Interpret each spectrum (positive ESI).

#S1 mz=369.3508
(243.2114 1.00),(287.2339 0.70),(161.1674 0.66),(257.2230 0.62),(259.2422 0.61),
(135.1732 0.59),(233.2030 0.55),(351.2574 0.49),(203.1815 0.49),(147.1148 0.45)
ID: Best ion formula, uncertain: C27H45+. Some main peaks are unassigned, so the spectrum may be mixed. Retention time: 30.6 min.

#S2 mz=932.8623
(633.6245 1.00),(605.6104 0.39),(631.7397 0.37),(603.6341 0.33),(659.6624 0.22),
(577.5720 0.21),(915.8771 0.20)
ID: Best ion formula, uncertain: C59H114NO6+. This scan alone may not settle the call. Retention time: 29.5 min.

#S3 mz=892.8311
(593.6036 1.00),(591.6783 0.95) <C42H87+>,(605.6491 0.78),(619.6600 0.34),(577.6078 0.21),
(875.9351 0.14),(579.6326 0.11),(607.6465 0.06),(563.5598 0.04),(621.6621 0.03)
ID: Best ion formula, uncertain: C56H110NO6+. This scan alone may not settle the call. Confidence 0.78. Retention time: 29.3 min.

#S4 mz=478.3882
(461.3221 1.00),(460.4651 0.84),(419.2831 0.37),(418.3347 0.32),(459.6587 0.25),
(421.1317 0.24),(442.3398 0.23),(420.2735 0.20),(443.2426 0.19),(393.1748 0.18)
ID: Best ion formula, uncertain: C29H52NO4+. Retention time: 32.0 min.

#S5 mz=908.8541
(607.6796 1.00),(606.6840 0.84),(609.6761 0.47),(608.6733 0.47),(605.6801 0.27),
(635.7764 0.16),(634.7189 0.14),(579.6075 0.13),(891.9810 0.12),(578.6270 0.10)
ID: Best ion formula, uncertain: C57H112NO6+. The selected precursor is its M+2 isotope peak. Retention time: 29.6 min.

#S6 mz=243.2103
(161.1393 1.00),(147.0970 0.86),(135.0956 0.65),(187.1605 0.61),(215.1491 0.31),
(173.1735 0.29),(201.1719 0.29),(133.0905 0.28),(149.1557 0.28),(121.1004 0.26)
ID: Ion formula C18H27+; adduct and structure open. This scan alone may not settle the call. Some main peaks are unassigned, so the spectrum may be mixed. Retention time: 29.4 min.

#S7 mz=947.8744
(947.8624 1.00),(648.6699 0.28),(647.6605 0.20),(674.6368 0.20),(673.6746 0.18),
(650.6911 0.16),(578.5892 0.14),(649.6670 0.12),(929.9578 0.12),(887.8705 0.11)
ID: Best ion formula, uncertain: C59H115N2O6+. This ion alone may not settle the call. Retention time: 29.7 min.

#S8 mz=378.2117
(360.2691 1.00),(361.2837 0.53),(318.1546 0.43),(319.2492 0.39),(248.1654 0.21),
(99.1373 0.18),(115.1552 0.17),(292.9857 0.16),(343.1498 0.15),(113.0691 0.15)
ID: Best ion formula, uncertain: C17H32NO8+. This scan alone may not settle the call. Retention time: 32.3 min.

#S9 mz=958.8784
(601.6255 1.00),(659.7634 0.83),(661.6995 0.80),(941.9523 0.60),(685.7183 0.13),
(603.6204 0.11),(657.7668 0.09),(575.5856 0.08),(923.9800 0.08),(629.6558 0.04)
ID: Best ion formula, uncertain: C61H116NO6+. This scan alone may not settle the call. Retention time: 29.6 min.

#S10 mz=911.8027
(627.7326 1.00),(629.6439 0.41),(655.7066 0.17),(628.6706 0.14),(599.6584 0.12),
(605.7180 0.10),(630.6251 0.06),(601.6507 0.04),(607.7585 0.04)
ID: Ion formula C57H108NaO6+; adduct and structure open. This scan alone may not settle the call. Retention time: 29.5 min.

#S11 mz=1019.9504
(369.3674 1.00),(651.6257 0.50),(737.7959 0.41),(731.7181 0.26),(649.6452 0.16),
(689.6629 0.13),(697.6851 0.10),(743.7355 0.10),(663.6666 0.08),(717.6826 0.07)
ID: Best ion formula, uncertain: C72H123O2+. This scan alone may not settle the call. Some main peaks are unassigned, so the spectrum may be mixed. Retention time: 29.4 min.

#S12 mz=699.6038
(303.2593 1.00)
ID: Ion formula C47H80NaO2+; adduct and structure open. This scan alone may not settle the call. Retention time: 29.2 min.

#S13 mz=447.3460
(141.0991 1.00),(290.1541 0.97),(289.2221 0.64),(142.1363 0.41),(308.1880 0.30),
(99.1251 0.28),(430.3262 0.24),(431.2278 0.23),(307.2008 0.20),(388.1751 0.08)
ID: Best ion formula, uncertain: C28H47O4+. This scan alone may not settle the call. Some main peaks are unassigned, so the spectrum may be mixed. Retention time: 31.5 min.

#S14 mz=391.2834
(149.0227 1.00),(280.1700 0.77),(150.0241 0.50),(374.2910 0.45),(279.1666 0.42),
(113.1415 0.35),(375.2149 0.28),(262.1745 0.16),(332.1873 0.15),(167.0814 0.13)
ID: Likely formula C24H38O4 ([M+H]+, ion C24H39O4+). Some main peaks are unassigned, so the spectrum may be mixed. Retention time: 32.8 min.

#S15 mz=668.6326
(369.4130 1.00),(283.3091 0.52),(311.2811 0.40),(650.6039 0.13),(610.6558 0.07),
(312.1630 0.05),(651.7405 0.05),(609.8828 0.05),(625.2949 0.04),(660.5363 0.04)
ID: Ion formula C45H82NO2+; adduct and structure open. This scan alone may not settle the call. Some main peaks are unassigned, so the spectrum may be mixed. Retention time: 29.5 min.

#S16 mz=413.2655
(301.1765 1.00) <C17H26NaO3+>,(395.2859 0.19),(313.2211 0.14),(353.1775 0.08),(325.1955 0.07),
(171.0628 0.06) <C6H12NaO4+>,(394.3804 0.05)
ID: Likely formula C24H38O4 ([M+Na]+, ion C24H38NaO4+). Class: Phenol esters. Confidence 0.70. Retention time: 32.5 min.

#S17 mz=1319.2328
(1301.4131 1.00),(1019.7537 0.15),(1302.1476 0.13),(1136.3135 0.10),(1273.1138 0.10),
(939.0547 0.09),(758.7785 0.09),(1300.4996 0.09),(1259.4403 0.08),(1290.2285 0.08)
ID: Best ion formula, uncertain: C90H160NO4+. This ion alone may not settle the call. Retention time: 29.5 min.

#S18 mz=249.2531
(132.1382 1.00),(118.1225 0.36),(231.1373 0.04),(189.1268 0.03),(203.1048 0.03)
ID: Fragments with one fitting formula: 132.1382 C7H18NO+, 118.1225 C6H16NO+. No formula scored well. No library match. Retention time: 32.7 min.

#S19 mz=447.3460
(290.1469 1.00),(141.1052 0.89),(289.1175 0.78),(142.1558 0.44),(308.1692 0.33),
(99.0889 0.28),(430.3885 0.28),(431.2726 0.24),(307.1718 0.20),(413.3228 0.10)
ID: Best ion formula, uncertain: C28H47O4+. This scan alone may not settle the call. Some main peaks are unassigned, so the spectrum may be mixed. Retention time: 30.7 min.

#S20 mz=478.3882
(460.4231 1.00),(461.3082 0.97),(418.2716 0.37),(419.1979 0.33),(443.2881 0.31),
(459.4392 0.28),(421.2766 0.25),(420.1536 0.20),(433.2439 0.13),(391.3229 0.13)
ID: Best ion formula, uncertain: C29H52NO4+. This scan alone may not settle the call. Retention time: 30.3 min.

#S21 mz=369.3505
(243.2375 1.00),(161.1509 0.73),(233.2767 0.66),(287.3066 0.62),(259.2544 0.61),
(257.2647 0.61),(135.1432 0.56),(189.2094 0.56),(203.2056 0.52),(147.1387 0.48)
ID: Best ion formula, uncertain: C27H45+. This scan alone may not settle the call. Some main peaks are unassigned, so the spectrum may be mixed. Retention time: 29.5 min.

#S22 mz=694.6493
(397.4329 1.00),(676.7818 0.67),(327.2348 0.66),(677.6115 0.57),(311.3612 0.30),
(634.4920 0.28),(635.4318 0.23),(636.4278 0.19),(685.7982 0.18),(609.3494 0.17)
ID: Best ion formula, uncertain: C47H84NO2+. Retention time: 29.2 min.

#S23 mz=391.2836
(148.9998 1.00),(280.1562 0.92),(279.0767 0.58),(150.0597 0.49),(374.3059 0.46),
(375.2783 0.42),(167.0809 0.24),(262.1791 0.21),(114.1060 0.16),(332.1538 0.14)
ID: Best ion formula, uncertain: C24H39O4+. Some main peaks are unassigned, so the spectrum may be mixed. Retention time: 30.2 min.

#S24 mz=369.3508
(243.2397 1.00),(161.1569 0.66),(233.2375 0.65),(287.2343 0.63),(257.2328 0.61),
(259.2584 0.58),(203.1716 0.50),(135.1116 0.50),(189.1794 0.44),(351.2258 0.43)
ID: Best ion formula, uncertain: C27H45+. This scan alone may not settle the call. Some main peaks are unassigned, so the spectrum may be mixed. Retention time: 30.0 min.

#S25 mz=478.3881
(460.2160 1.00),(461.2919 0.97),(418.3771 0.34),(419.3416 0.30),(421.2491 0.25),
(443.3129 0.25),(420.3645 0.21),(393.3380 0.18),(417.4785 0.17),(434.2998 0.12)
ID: Best ion formula, uncertain: C29H52NO4+. Retention time: 33.5 min.

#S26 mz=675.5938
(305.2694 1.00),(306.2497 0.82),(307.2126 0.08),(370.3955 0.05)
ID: Best ion formula, uncertain: C45H78NaO2+. The selected precursor is its M+2 isotope peak. Retention time: 29.5 min.

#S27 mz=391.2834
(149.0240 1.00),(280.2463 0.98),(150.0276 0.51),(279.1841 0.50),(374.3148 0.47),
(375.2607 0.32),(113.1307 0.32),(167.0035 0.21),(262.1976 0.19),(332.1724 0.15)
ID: Likely formula C24H38O4 ([M+H]+, ion C24H39O4+). Some main peaks are unassigned, so the spectrum may be mixed. Retention time: 31.9 min.

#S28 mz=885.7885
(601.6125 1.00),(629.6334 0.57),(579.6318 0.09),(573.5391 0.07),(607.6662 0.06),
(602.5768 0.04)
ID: Ion formula C55H106NaO6+; adduct and structure open. This scan alone may not settle the call. Retention time: 29.6 min.

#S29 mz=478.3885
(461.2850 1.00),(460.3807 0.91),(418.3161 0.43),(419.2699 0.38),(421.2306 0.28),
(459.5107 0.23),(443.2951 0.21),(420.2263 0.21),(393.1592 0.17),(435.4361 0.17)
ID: Best ion formula, uncertain: C29H52NO4+. Retention time: 29.9 min.

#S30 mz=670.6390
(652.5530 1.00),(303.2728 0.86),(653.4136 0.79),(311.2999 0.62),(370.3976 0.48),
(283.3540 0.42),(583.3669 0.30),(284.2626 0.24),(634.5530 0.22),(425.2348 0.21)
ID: Best ion formula, uncertain: C45H82NO2+. The selected precursor is its M+2 isotope peak. Retention time: 29.5 min.

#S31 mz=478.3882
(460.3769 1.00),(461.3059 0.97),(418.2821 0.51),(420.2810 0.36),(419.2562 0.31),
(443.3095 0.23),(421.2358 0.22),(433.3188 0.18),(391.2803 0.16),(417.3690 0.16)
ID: Best ion formula, uncertain: C29H52NO4+. Retention time: 31.0 min.

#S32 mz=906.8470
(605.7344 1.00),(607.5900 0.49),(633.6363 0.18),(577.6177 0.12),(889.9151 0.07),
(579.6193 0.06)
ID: Ion formula C57H112NO6+; adduct and structure open. This scan alone may not settle the call. Retention time: 29.5 min.

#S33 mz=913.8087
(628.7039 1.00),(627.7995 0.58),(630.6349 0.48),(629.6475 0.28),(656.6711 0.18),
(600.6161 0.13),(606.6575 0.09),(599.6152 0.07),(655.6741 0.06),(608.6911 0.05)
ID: Best ion formula, uncertain: C57H108NaO6+. The selected precursor is its M+2 isotope peak. Retention time: 29.6 min.

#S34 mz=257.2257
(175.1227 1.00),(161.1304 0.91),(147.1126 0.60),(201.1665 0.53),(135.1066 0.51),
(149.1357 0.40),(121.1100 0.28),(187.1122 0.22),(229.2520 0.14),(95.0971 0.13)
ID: Ion formula C19H29+; adduct and structure open. This scan alone may not settle the call. Some main peaks are unassigned, so the spectrum may be mixed. Retention time: 29.4 min.

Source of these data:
Acquired on: LTQ Velos ETD
Study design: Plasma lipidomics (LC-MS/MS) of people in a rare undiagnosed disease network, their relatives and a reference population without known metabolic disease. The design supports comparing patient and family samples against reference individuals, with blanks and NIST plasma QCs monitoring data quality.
This injection: method: LC-MS/MS lipidomics positive mode; run type: pooled QC
Dataset: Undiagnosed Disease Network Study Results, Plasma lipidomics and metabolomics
